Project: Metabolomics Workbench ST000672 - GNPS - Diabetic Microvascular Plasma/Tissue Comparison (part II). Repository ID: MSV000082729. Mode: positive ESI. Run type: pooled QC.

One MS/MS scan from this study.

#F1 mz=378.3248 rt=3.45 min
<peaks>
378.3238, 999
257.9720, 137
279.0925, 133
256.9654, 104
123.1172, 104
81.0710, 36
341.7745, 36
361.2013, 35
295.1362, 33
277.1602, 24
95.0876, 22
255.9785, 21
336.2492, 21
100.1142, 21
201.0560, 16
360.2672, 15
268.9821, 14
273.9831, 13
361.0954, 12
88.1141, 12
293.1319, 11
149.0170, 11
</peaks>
Fragments with one fitting formula: 123.1172 C9H15+, 81.0710 C6H9+.
